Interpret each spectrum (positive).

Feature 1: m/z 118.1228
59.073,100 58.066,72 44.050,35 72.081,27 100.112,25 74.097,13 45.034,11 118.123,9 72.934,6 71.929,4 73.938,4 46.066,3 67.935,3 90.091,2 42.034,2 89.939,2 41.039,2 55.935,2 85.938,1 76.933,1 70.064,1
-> Likely N,N-Diethylethanolamine, CCN(CC)CCO (C6H15NO, [M+H]+).
Possible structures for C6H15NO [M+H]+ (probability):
- N,N-Diethylethanolamine, CCN(CC)CCO: 0.80
- other: 0.20
Assigned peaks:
- 118.123 = C6H16NO+ precursor
- 100.112 = C6H14N+ (loss of H2O)
- 74.097 = C4H12N+ (loss of C2H4O)
- 72.081 = C4H10N+ (loss of C2H6O)
- 58.066 = C3H8N+ (loss of C3H8O)
- 45.034 = C2H5O+ (loss of C4H11N)
- 44.050 = C2H6N+ (loss of C4H10O)

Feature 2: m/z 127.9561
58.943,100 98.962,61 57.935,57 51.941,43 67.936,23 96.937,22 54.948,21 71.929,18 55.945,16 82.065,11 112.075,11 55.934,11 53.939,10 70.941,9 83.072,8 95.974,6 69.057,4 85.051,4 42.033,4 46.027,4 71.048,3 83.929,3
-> Likely inorganic or metal-containing ion.

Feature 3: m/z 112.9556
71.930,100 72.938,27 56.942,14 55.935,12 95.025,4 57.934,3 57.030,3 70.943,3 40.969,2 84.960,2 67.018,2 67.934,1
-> Likely inorganic or metal-containing ion.

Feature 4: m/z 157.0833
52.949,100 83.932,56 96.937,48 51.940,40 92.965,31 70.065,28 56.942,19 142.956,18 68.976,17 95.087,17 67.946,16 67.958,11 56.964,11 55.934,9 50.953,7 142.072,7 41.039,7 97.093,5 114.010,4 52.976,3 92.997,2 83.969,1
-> Not annotated.

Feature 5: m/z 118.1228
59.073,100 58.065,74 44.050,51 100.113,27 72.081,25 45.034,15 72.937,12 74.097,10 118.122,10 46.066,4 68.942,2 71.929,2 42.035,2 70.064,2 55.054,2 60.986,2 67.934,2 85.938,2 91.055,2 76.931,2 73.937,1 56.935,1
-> Likely N,N-Diethylethanolamine, CCN(CC)CCO (C6H15NO, [M+H]+). Class: Organonitrogen compounds.
Possible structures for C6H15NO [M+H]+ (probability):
- N,N-Diethylethanolamine, CCN(CC)CCO: 0.80
- other: 0.20
Assigned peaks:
- 118.122 = C6H16NO+ precursor
- 100.113 = C6H14N+ (loss of H2O)
- 74.097 = C4H12N+ (loss of C2H4O)
- 72.081 = C4H10N+ (loss of C2H6O)
- 58.065 = C3H8N+ (loss of C3H8O)
- 46.066 = C2H8N+ (loss of C4H8O)
- 45.034 = C2H5O+ (loss of C4H11N)
- 44.050 = C2H6N+ (loss of C4H10O)

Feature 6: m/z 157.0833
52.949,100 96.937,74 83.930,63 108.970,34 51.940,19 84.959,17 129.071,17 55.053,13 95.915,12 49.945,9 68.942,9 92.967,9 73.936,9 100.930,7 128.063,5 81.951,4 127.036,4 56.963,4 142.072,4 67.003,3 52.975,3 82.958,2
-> Likely inorganic or metal-containing ion.

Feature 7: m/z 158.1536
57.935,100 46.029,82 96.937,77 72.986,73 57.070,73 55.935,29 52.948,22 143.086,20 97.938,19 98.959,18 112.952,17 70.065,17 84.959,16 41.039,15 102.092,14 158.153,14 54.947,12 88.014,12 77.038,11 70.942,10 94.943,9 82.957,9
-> C9H20NO+; most likely C9H19NO as [M+H]+. No structure assigned. Some main peaks are unassigned, so the spectrum may be mixed.

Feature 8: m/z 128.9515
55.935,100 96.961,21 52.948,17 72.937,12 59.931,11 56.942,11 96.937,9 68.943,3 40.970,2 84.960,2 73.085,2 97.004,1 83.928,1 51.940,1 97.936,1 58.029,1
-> Likely inorganic or metal-containing ion.

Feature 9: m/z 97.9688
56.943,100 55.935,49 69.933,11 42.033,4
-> Likely inorganic or metal-containing ion.

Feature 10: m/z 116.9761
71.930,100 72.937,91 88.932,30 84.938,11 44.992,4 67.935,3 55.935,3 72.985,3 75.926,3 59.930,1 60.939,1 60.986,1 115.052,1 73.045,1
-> Likely inorganic or metal-containing ion.

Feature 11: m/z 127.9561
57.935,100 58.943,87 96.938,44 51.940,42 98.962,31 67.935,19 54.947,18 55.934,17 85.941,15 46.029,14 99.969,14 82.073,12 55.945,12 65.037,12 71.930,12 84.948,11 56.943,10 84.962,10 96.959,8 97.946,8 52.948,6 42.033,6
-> Likely inorganic or metal-containing ion.

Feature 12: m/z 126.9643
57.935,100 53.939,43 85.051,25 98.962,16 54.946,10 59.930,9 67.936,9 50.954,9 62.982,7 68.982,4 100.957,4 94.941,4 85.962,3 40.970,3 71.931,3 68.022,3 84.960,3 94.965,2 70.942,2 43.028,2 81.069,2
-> Likely inorganic or metal-containing ion.

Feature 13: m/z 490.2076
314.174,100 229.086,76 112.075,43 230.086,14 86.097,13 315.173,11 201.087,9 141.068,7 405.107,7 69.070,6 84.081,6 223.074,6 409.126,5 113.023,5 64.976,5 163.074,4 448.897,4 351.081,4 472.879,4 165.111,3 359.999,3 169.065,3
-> C25H32NO9+; most likely C25H31NO9 as [M+H]+. No structure assigned.
Possible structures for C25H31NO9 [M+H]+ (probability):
- COc1cc(C=CC=CC=CC(=O)N2CCCCC2)ccc1OC1OC(C(=O)O)C(O)C(O)C1O (in silico): 0.15
- other: 0.85
Assigned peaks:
- 409.126 = C23H21O7+ (loss of C2H11NO2)
- 315.173 = C23H23O+
- 314.174 = C19H24NO3+
- 229.086 = C14H13O3+
- 223.074 = C15H11O2+
- 163.074 = C10H11O2+
- 113.023 = C5H5O3+
- 112.075 = C6H10NO+
- 86.097 = C5H12N+
- 84.081 = C5H10N+
- 69.070 = C5H9+

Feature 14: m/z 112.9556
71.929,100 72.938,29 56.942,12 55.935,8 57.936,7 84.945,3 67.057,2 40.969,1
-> Likely inorganic or metal-containing ion.

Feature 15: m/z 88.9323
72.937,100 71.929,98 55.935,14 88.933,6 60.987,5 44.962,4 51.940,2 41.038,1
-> Likely inorganic or metal-containing ion.

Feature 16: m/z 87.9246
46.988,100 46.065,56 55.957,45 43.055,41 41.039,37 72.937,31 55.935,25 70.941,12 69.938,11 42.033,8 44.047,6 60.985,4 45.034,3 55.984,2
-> No confident match or formula.

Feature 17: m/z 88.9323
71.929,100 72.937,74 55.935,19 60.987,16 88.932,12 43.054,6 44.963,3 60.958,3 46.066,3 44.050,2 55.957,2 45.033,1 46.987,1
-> Likely inorganic or metal-containing ion.

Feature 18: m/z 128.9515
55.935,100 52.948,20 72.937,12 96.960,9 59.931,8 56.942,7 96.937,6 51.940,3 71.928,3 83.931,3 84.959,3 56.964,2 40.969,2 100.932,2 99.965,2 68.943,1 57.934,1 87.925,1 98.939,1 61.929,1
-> Likely inorganic or metal-containing ion.

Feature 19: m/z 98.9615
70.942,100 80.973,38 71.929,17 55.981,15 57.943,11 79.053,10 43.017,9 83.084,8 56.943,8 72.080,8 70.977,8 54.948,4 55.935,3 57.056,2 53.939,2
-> Likely inorganic or metal-containing ion.

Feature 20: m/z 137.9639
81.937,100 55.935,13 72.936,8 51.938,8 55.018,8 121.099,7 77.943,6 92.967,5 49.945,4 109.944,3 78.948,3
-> Likely inorganic or metal-containing ion.

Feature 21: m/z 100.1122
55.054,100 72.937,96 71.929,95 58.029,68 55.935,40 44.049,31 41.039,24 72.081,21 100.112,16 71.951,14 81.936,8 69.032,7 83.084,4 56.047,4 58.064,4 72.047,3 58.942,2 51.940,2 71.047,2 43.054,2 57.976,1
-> C6H14N+; most likely C6H13N as [M+H]+. No structure assigned. Some main peaks are unassigned, so the spectrum may be mixed.

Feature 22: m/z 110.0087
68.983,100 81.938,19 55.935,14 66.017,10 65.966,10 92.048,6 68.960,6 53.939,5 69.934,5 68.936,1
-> Likely inorganic or metal-containing ion.

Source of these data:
Organism: Homo sapiens
Instrument: 6545 Q-TOF LC/MS
Title: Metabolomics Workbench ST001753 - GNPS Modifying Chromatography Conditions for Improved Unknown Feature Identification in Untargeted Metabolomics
